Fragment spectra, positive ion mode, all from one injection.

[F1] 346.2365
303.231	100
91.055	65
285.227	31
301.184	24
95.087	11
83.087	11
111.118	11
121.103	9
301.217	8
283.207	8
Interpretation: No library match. Formula: undetermined. Losses from the precursor: HNCO to 303.231. Small ions: 111.118 C8H15+, 91.055 C7H7+. Often a marker: 91.055 (benzyl or tropylium); isomers are possible. RT = 5.4 min

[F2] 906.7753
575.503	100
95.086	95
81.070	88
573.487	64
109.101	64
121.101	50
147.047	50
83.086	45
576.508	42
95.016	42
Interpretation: Best ion formula, uncertain: C55H104NO8+. RT = 5.9 min.
Fragment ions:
575.503: C37H67O4+
573.487: C37H65O4+
121.101: C9H13+
109.101: C8H13+
95.086: C7H11+
83.086: C6H11+
81.070: C6H9+

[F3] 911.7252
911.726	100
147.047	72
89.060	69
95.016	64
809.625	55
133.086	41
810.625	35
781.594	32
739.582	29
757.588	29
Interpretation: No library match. Formula: undetermined. Small ions: 89.060 C4H9O2+. Often a marker: 89.060 (polyethylene glycol unit); isomers are possible. RT = 6.1 min

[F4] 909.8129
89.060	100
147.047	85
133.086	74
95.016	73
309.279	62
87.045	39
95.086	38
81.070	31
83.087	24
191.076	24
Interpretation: Best ion formula, uncertain: C56H109O8+. RT = 6.2 min

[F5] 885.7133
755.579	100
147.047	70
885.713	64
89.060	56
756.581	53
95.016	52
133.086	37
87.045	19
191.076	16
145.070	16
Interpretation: Best ion formula, uncertain: C53H98NaO8+. Another ion of the same compound would help confirm this. RT = 6.1 min

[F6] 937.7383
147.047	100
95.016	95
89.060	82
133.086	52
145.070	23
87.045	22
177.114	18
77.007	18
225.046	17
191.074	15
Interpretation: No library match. Formula: undetermined. Small ions: 89.060 C4H9O2+. Often a marker: 89.060 (polyethylene glycol unit); isomers are possible. RT = 6.1 min

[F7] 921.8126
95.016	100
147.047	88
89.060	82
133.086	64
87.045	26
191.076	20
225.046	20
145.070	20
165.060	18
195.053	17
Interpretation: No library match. Formula: undetermined. Small ions: 89.060 C4H9O2+. Often a marker: 89.060 (polyethylene glycol unit); isomers are possible. RT = 6.3 min

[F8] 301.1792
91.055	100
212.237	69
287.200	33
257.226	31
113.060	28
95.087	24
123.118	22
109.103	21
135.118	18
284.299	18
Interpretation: Best ion formula, uncertain: C19H25O3+. Much of the strong signal is not assigned to this ion. RT = 5.1 min

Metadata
Listed for the study as a whole: Homo sapiens, environmental samples
Acquired on: Orbitrap (Q-Exactive)
Study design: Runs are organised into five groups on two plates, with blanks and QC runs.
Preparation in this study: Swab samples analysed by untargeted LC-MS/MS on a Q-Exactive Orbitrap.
Material: swab
